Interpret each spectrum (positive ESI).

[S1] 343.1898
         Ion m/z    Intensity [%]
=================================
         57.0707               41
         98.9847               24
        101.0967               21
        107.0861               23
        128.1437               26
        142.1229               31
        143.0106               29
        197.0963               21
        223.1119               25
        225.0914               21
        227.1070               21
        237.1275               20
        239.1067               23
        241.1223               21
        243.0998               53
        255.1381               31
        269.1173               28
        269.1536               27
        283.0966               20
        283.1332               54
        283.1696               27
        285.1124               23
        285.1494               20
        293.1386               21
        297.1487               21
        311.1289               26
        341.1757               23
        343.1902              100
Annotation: Likely calcium adduct ion: CaC13H32N2O4Na+. tR 503 s.

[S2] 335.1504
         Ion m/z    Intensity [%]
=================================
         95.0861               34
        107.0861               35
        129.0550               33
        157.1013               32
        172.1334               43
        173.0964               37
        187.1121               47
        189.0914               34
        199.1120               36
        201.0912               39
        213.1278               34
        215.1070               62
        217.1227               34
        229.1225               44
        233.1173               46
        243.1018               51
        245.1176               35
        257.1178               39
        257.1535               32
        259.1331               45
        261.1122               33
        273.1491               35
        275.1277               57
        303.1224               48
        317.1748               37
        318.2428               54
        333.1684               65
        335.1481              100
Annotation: Composition C18H23O6+; not identified further. tR 507 s.
Assigned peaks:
95.0861: C7H11+
107.0861: C8H11+
129.0550: C6H9O3+
157.1013: C12H13+ (C6H10O6 lost)
173.0964: C12H13O+ (C6H10O5 lost)
187.1121: C13H15O+ (C5H8O5 lost)
189.0914: C12H13O2+ (C6H10O4 lost)
199.1120: C14H15O+ (C4H8O5 lost)
201.0912: C13H13O2+ (C5H10O4 lost)
213.1278: C15H17O+ (C3H6O5 lost)
215.1070: C14H15O2+ (C4H8O4 lost)
217.1227: C14H17O2+ (C4H6O4 lost)
229.1225: C15H17O2+ (C3H6O4 lost)
233.1173: C14H17O3+ (C4H6O3 lost)
243.1018: C15H15O3+ (C3H8O3 lost)
245.1176: C15H17O3+ (C3H6O3 lost)
257.1178: C16H17O3+ (C2H6O3 lost)
257.1535: C17H21O2+ (CH2O4 lost)
259.1331: C16H19O3+ (C2H4O3 lost)
261.1122: C15H17O4+ (C3H6O2 lost)
273.1491: C17H21O3+ (CH2O3 lost)
275.1277: C16H19O4+ (C2H4O2 lost)
303.1224: C17H19O5+ (CH4O lost)
335.1481: C18H23O6+ precursor

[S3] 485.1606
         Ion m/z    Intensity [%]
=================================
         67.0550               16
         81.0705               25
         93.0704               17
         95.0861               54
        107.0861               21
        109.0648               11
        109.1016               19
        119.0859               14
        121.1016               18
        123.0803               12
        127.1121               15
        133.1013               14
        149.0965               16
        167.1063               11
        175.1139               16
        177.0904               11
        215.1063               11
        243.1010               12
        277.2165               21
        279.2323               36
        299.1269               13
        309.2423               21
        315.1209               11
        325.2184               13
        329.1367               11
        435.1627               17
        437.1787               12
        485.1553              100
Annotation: Fragments with one fitting formula: 133.1013 C10H13+, 121.1016 C9H13+, 119.0859 C9H11+, 109.1016 C8H13+, 107.0861 C8H11+, 95.0861 C7H11+, 93.0704 C7H9+, 81.0705 C6H9+, 67.0550 C5H7+. tR 508 s.

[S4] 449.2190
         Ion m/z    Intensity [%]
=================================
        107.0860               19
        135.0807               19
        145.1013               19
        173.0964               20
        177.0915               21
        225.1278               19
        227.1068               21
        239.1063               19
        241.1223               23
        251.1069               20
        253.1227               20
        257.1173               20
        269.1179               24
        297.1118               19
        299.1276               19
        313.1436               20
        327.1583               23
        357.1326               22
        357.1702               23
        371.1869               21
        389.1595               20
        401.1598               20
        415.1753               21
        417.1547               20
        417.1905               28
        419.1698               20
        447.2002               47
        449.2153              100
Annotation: Ion C24H33O8+, likely [M+H]+ of C24H32O8; structure open. tR 510 s.
Assigned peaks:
107.0860: C8H11+
135.0807: C9H11O+
145.1013: C11H13+
173.0964: C12H13O+
177.0915: C11H13O2+
225.1278: C16H17O+
227.1068: C15H15O2+
239.1063: C16H15O2+
241.1223: C16H17O2+
253.1227: C17H17O2+ (C7H16O6 lost)
257.1173: C16H17O3+ (C8H16O5 lost)
269.1179: C17H17O3+ (C7H16O5 lost)
299.1276: C18H19O4+ (C6H14O4 lost)
313.1436: C19H21O4+ (C5H12O4 lost)
327.1583: C20H23O4+ (C4H10O4 lost)
357.1702: C21H25O5+ (C3H8O3 lost)
371.1869: C22H27O5+ (C2H6O3 lost)
389.1595: C21H25O7+ (C3H8O lost)
401.1598: C22H25O7+ (C2H8O lost)
415.1753: C23H27O7+ (CH6O lost)
417.1905: C23H29O7+ (CH4O lost)
419.1698: C22H27O8+ (C2H6 lost)
449.2153: C24H33O8+ precursor
Candidates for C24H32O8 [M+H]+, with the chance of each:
Salvinorin B ethoxymethyl ether, CCOCOC1CC(C(=O)OC)C2(C)CCC3C(=O)OC(c4ccoc4)CC3(C)C2C1=O 0.19
other 0.81

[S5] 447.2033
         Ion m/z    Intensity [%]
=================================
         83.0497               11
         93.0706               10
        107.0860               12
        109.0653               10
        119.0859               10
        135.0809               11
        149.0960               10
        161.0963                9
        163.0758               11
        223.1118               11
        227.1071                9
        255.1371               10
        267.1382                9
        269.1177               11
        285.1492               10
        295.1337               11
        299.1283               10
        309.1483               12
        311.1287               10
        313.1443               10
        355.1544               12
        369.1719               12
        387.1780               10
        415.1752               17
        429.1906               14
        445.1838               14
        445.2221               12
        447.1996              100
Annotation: Ion C24H31O8+, likely [M+H]+ of C24H30O8; structure open. tR 510 s.
Assigned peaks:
83.0497: C5H7O+
93.0706: C7H9+
107.0860: C8H11+
109.0653: C7H9O+
119.0859: C9H11+
135.0809: C9H11O+
149.0960: C10H13O+
161.0963: C11H13O+
163.0758: C10H11O2+
223.1118: C16H15O+
227.1071: C15H15O2+
255.1371: C17H19O2+ (C7H12O6 lost)
267.1382: C18H19O2+ (C6H12O6 lost)
269.1177: C17H17O3+ (C7H14O5 lost)
285.1492: C18H21O3+ (C6H10O5 lost)
295.1337: C19H19O3+ (C5H12O5 lost)
299.1283: C18H19O4+ (C6H12O4 lost)
309.1483: C20H21O3+ (C4H10O5 lost)
311.1287: C19H19O4+ (C5H12O4 lost)
313.1443: C19H21O4+ (C5H10O4 lost)
355.1544: C21H23O5+ (C3H8O3 lost)
369.1719: C22H25O5+ (C2H6O3 lost)
415.1752: C23H27O7+ (CH4O lost)
429.1906: C24H29O7+ (H2O lost)
447.1996: C24H31O8+ precursor

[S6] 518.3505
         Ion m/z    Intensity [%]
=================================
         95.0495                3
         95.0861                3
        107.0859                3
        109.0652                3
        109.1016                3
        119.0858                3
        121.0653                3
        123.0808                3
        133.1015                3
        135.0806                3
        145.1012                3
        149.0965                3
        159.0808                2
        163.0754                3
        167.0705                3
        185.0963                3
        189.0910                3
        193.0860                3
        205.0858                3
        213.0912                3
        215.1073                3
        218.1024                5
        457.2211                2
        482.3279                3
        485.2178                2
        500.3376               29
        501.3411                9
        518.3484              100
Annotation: Tentative composition C30H48NO6+. tR 510 s.
Assigned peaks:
95.0495: C6H7O+
95.0861: C7H11+
107.0859: C8H11+
109.0652: C7H9O+
109.1016: C8H13+
119.0858: C9H11+
121.0653: C8H9O+
123.0808: C8H11O+
133.1015: C10H13+
135.0806: C9H11O+
145.1012: C11H13+
149.0965: C10H13O+
159.0808: C11H11O+
163.0754: C10H11O2+
167.0705: C9H11O3+
185.0963: C13H13O+
189.0910: C12H13O2+
193.0860: C11H13O3+
205.0858: C12H13O3+
213.0912: C14H13O2+
215.1073: C14H15O2+
218.1024: C9H16NO5+
482.3279: C30H44NO4+ (2 H2O lost)
500.3376: C30H46NO5+ (H2O lost)
518.3484: C30H48NO6+ precursor

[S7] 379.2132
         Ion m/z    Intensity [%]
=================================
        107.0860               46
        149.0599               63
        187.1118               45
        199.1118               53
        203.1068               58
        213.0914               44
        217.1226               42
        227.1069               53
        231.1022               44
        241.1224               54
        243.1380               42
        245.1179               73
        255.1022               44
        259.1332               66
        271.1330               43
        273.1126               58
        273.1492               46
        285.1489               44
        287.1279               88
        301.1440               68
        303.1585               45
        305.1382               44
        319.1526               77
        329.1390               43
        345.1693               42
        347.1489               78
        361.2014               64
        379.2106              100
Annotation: Tentative composition C21H31O6+. tR 511 s.
Assigned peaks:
107.0860: C8H11+
149.0599: C9H9O2+
187.1118: C13H15O+ (C8H16O5 lost)
199.1118: C14H15O+ (C7H16O5 lost)
203.1068: C13H15O2+ (C8H16O4 lost)
217.1226: C14H17O2+ (C7H14O4 lost)
231.1022: C14H15O3+ (C7H16O3 lost)
243.1380: C16H19O2+ (C5H12O4 lost)
245.1179: C15H17O3+ (C6H14O3 lost)
259.1332: C16H19O3+ (C5H12O3 lost)
273.1492: C17H21O3+ (C4H10O3 lost)
285.1489: C18H21O3+ (C3H10O3 lost)
301.1440: C18H21O4+ (C3H10O2 lost)
303.1585: C18H23O4+ (C3H8O2 lost)
305.1382: C17H21O5+ (C4H10O lost)
345.1693: C20H25O5+ (CH6O lost)
361.2014: C21H29O5+ (H2O lost)
379.2106: C21H31O6+ precursor

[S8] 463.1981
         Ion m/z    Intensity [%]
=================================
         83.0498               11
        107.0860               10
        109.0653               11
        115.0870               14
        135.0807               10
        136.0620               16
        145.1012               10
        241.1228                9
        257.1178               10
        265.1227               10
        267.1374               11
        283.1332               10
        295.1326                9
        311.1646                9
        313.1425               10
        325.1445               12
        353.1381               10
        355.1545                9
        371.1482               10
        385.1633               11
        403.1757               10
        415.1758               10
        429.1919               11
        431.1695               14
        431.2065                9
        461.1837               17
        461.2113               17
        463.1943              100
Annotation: Tentative composition C24H31O9+. tR 512 s.
Assigned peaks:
83.0498: C5H7O+
107.0860: C8H11+
109.0653: C7H9O+
135.0807: C9H11O+
145.1012: C11H13+
241.1228: C16H17O2+
257.1178: C16H17O3+
265.1227: C18H17O2+ (C6H14O7 lost)
267.1374: C18H19O2+ (C6H12O7 lost)
283.1332: C18H19O3+ (C6H12O6 lost)
295.1326: C19H19O3+ (C5H12O6 lost)
311.1646: C20H23O3+ (C4H8O6 lost)
313.1425: C19H21O4+ (C5H10O5 lost)
325.1445: C20H21O4+ (C4H10O5 lost)
353.1381: C21H21O5+ (C3H10O4 lost)
355.1545: C21H23O5+ (C3H8O4 lost)
371.1482: C21H23O6+ (C3H8O3 lost)
385.1633: C22H25O6+ (C2H6O3 lost)
403.1757: C22H27O7+ (C2H4O2 lost)
415.1758: C23H27O7+ (CH4O2 lost)
431.1695: C23H27O8+ (CH4O lost)
463.1943: C24H31O9+ precursor
Candidates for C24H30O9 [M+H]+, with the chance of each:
COC(=O)C1CC(OC(C)=O)C(=O)C2C1(C)CCC1C(=O)OC(C(O)c3ccco3)CC12C 0.06
COC(=O)C1CC(OC(C)=O)C(=O)C2C1(C)CCC1C(=O)OC(c3ccoc3CO)CC12C 0.04
CC(=O)OC12COC1CC(C)C1(C)C(=O)C(O)C3=C(C)C(=O)CC4(OC(=O)OC4C21)C3(C)C 0.03
other 0.87

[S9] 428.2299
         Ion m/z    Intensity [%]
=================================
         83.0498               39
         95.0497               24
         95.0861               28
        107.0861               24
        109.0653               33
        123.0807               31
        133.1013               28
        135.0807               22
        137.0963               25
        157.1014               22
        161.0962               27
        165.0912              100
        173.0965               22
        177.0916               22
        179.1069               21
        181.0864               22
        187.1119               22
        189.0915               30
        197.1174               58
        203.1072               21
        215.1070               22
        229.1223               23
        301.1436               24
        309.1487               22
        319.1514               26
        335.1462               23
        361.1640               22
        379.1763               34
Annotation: Candidate ion formulas, none certain: C21H34NO8+, score 0.73. Top candidate: [M+NH4]+ of C21H30O8. Assuming C21H34NO8+: peaks explained: 379.1763 C20H27O7+, 361.1640 C20H25O6+, 309.1487 C20H21O3+, 301.1436 C18H21O4+, 229.1223 C15H17O2+, 215.1070 C14H15O2+, 203.1072 C13H15O2+, 197.1174 C11H17O3+, 189.0915 C12H13O2+, 187.1119 C13H15O+, 181.0864 C10H13O3+, 179.1069 C11H15O2+, 177.0916 C11H13O2+, 173.0965 C12H13O+, 165.0912 C10H13O2+, 161.0962 C11H13O+, 157.1014 C12H13+, 137.0963 C9H13O+, 135.0807 C9H11O+, 133.1013 C10H13+, 123.0807 C8H11O+, 109.0653 C7H9O+, 107.0861 C8H11+, 95.0861 C7H11+, 95.0497 C6H7O+, 83.0498 C5H7O+. tR 513 s.

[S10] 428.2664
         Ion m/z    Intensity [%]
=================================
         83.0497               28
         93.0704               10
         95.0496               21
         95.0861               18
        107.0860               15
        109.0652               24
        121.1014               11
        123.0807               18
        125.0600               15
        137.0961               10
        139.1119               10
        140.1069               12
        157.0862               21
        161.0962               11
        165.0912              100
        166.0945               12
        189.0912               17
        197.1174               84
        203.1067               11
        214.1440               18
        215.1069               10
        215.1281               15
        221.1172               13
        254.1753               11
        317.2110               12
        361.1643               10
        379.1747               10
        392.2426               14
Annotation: Ion C22H38NO7+, likely [M+H]+ of C22H37NO7; structure open. tR 513 s.
Assigned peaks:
83.0497: C5H7O+
93.0704: C7H9+
95.0496: C6H7O+
95.0861: C7H11+
107.0860: C8H11+
109.0652: C7H9O+
121.1014: C9H13+
123.0807: C8H11O+
125.0600: C7H9O2+
137.0961: C9H13O+
139.1119: C9H15O+
140.1069: C8H14NO+
157.0862: C8H13O3+
161.0962: C11H13O+
165.0912: C10H13O2+
189.0912: C12H13O2+
197.1174: C11H17O3+
203.1067: C13H15O2+
214.1440: C11H20NO3+
215.1069: C14H15O2+
215.1281: C11H19O4+
221.1172: C13H17O3+
254.1753: C14H24NO3+ (C8H14O4 lost)
317.2110: C20H29O3+ (C2H9NO4 lost)
392.2426: C22H34NO5+ (2 H2O lost)

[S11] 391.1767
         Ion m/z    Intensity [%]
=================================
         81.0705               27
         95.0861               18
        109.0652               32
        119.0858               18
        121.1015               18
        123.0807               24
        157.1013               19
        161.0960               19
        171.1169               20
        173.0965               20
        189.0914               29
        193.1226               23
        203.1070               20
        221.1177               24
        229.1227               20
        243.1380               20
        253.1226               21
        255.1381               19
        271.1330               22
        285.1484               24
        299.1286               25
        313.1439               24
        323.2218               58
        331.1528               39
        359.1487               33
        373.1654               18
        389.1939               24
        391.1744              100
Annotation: Ion C21H27O7+, likely [M+H]+ of C21H26O7; structure open. tR 515 s.
Assigned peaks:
81.0705: C6H9+
95.0861: C7H11+
109.0652: C7H9O+
119.0858: C9H11+
121.1015: C9H13+
123.0807: C8H11O+
157.1013: C12H13+
161.0960: C11H13O+
171.1169: C13H15+
173.0965: C12H13O+
189.0914: C12H13O2+
193.1226: C12H17O2+ (C9H10O5 lost)
203.1070: C13H15O2+ (C8H12O5 lost)
221.1177: C13H17O3+ (C8H10O4 lost)
229.1227: C15H17O2+ (C6H10O5 lost)
243.1380: C16H19O2+ (C5H8O5 lost)
253.1226: C17H17O2+ (C4H10O5 lost)
255.1381: C17H19O2+ (C4H8O5 lost)
271.1330: C17H19O3+ (C4H8O4 lost)
285.1484: C18H21O3+ (C3H6O4 lost)
299.1286: C18H19O4+ (C3H8O3 lost)
313.1439: C19H21O4+ (C2H6O3 lost)
359.1487: C20H23O6+ (CH4O lost)
373.1654: C21H25O6+ (H2O lost)
391.1744: C21H27O7+ precursor
Candidates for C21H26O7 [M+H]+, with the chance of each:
Salvinorin B, COC(=O)C1CC(O)C(=O)C2C1(C)CCC1C(=O)OC(c3ccoc3)CC12C 0.46
other 0.54

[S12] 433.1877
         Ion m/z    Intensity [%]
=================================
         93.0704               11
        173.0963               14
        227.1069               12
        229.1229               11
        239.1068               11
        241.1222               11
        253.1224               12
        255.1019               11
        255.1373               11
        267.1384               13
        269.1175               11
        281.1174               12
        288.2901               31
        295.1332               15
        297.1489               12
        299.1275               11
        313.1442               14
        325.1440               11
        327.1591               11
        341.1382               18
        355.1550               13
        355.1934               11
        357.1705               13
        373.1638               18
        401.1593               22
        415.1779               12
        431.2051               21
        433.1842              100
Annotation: Ion C23H29O8+, likely [M+H]+ of C23H28O8; structure open. Likely class: Prenol lipids. tR 515 s.
Assigned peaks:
93.0704: C7H9+
173.0963: C12H13O+
227.1069: C15H15O2+
229.1229: C15H17O2+
239.1068: C16H15O2+ (C7H14O6 lost)
241.1222: C16H17O2+ (C7H12O6 lost)
253.1224: C17H17O2+ (C6H12O6 lost)
255.1019: C16H15O3+ (C7H14O5 lost)
255.1373: C17H19O2+ (C6H10O6 lost)
267.1384: C18H19O2+ (C5H10O6 lost)
269.1175: C17H17O3+ (C6H12O5 lost)
281.1174: C18H17O3+ (C5H12O5 lost)
295.1332: C19H19O3+ (C4H10O5 lost)
297.1489: C19H21O3+ (C4H8O5 lost)
299.1275: C18H19O4+ (C5H10O4 lost)
313.1442: C19H21O4+ (C4H8O4 lost)
325.1440: C20H21O4+ (C3H8O4 lost)
327.1591: C20H23O4+ (C3H6O4 lost)
341.1382: C20H21O5+ (C3H8O3 lost)
355.1550: C21H23O5+ (C2H6O3 lost)
357.1705: C21H25O5+ (C2H4O3 lost)
373.1638: C21H25O6+ (C2H4O2 lost)
401.1593: C22H25O7+ (CH4O lost)
415.1779: C23H27O7+ (H2O lost)
433.1842: C23H29O8+ precursor
Candidates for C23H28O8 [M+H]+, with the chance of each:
Salvinorin A, COC(=O)C1CC(OC(C)=O)C(=O)C2C1(C)CCC1C(=O)OC(c3ccoc3)CC12C 0.32
COC(=O)C12OC1CCC1C3(CC(c4ccoc4)OC3=O)C(C)CC(OC(C)=O)C12C 0.04
other 0.64

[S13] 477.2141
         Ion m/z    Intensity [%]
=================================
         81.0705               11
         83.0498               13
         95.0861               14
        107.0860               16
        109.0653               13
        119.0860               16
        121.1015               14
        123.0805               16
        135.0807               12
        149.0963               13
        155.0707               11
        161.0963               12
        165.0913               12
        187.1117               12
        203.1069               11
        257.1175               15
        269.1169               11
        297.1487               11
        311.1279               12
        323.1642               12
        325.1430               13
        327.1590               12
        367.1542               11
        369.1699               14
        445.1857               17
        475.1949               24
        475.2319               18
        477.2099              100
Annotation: Tentative composition C25H33O9+. tR 515 s.
Assigned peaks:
81.0705: C6H9+
83.0498: C5H7O+
95.0861: C7H11+
107.0860: C8H11+
109.0653: C7H9O+
119.0860: C9H11+
121.1015: C9H13+
123.0805: C8H11O+
135.0807: C9H11O+
149.0963: C10H13O+
155.0707: C8H11O3+
161.0963: C11H13O+
165.0913: C10H13O2+
187.1117: C13H15O+
203.1069: C13H15O2+
257.1175: C16H17O3+
269.1169: C17H17O3+
297.1487: C19H21O3+ (C6H12O6 lost)
311.1279: C19H19O4+ (C6H14O5 lost)
323.1642: C21H23O3+ (C4H10O6 lost)
325.1430: C20H21O4+ (C5H12O5 lost)
327.1590: C20H23O4+ (C5H10O5 lost)
367.1542: C22H23O5+ (C3H10O4 lost)
369.1699: C22H25O5+ (C3H8O4 lost)
445.1857: C24H29O8+ (CH4O lost)
477.2099: C25H33O9+ precursor

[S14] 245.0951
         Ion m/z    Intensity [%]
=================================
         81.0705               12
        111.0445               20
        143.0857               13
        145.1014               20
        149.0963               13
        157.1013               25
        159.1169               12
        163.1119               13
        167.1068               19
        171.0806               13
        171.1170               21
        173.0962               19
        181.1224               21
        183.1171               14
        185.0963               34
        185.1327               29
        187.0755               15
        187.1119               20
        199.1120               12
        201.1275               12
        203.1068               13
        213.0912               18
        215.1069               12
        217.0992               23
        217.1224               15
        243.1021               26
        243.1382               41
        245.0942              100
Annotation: Losses from the precursor: CO to 217.0992. Fragments with one fitting formula: 171.1170 C13H15+, 157.1013 C12H13+, 143.0857 C11H11+, 111.0445 C6H7O2+, 81.0705 C6H9+. tR 515 s.

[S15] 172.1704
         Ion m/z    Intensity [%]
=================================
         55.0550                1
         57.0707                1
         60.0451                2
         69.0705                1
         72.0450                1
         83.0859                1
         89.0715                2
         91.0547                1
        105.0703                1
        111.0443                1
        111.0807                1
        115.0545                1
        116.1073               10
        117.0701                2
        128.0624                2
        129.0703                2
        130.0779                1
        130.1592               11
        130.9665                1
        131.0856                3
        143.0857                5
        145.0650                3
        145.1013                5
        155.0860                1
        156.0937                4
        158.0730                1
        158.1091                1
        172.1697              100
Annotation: Ion C10H22NO+, likely [M+H]+ of C10H21NO; structure open. tR 516 s.

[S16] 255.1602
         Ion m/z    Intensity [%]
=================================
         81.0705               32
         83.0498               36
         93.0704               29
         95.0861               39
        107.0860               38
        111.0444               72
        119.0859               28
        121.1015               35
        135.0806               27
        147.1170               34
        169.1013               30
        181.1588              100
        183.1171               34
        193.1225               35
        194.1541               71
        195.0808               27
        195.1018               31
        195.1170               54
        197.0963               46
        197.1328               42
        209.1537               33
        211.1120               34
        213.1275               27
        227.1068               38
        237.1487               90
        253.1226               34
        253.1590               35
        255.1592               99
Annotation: Ion C14H23O4+, likely [M+H]+ of C14H22O4; structure open. tR 516 s.
Assigned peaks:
81.0705: C6H9+ (C8H14O4 lost)
83.0498: C5H7O+ (C9H16O3 lost)
93.0704: C7H9+ (C7H14O4 lost)
95.0861: C7H11+ (C7H12O4 lost)
107.0860: C8H11+ (C6H12O4 lost)
111.0444: C6H7O2+ (C8H16O2 lost)
119.0859: C9H11+ (C5H12O4 lost)
121.1015: C9H13+ (C5H10O4 lost)
135.0806: C9H11O+ (C5H12O3 lost)
147.1170: C11H15+ (C3H8O4 lost)
169.1013: C13H13+ (CH10O4 lost)
181.1588: C12H21O+ (C2H2O3 lost)
183.1171: C14H15+ (H8O4 lost)
193.1225: C12H17O2+ (C2H6O2 lost)
195.1018: C11H15O3+ (C3H8O lost)
209.1537: C13H21O2+ (CH2O2 lost)
237.1487: C14H21O3+ (H2O lost)
255.1592: C14H23O4+ precursor

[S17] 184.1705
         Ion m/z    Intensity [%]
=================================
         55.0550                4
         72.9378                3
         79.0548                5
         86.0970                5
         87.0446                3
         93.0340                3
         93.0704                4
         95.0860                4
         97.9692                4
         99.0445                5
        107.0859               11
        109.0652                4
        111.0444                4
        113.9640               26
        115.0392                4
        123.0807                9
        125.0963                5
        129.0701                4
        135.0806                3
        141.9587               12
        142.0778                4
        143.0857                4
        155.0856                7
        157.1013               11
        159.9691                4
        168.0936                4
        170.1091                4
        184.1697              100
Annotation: Ion C11H22NO+, likely [M+NH4]+ of C11H18O; structure open. tR 516 s.

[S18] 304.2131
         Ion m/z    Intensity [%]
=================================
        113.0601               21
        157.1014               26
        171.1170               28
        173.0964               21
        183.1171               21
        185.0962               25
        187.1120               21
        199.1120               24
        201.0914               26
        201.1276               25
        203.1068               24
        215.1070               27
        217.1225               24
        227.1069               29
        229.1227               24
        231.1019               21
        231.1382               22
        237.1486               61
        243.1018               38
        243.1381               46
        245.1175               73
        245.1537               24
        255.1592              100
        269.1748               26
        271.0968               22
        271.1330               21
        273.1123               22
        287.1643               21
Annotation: Ion C15H30NO5+, likely [M+NH4]+ of C15H26O5; structure open. tR 516 s.

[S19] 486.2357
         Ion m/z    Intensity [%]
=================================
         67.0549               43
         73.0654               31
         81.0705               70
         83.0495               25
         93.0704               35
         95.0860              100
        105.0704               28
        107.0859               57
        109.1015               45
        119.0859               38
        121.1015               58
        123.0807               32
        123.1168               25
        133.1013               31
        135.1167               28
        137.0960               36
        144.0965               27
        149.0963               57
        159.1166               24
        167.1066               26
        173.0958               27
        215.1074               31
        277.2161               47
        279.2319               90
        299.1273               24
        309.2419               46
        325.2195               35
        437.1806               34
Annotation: Candidate ion formulas, none certain: C23H36NO10+, score 0.77; C24H40NO5S2+, score 0.16. Top candidate: [M+NH4]+ of C23H32O10. Assuming C23H36NO10+: peaks explained: 437.1806 C22H29O9+, 309.2419 C19H33O3+, 279.2319 C18H31O2+, 277.2161 C18H29O2+, 215.1074 C14H15O2+, 173.0958 C12H13O+, 167.1066 C10H15O2+, 159.1166 C12H15+, 149.0963 C10H13O+, 137.0960 C9H13O+, 135.1167 C10H15+, 133.1013 C10H13+, 123.1168 C9H15+, 123.0807 C8H11O+, 121.1015 C9H13+, 119.0859 C9H11+, 109.1015 C8H13+, 107.0859 C8H11+, 105.0704 C8H9+, 95.0860 C7H11+, 93.0704 C7H9+, 83.0495 C5H7O+, 81.0705 C6H9+, 73.0654 C4H9O+, 67.0549 C5H7+. tR 517 s.

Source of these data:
Listed for the study as a whole: Synechococcus, environmental samples
Instrument: Q Exactive HF-X
Preparation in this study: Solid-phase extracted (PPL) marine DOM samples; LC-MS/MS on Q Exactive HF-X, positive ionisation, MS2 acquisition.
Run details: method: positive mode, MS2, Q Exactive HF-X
Dataset: DOM Interlab-LCMS 2021 - lab 18
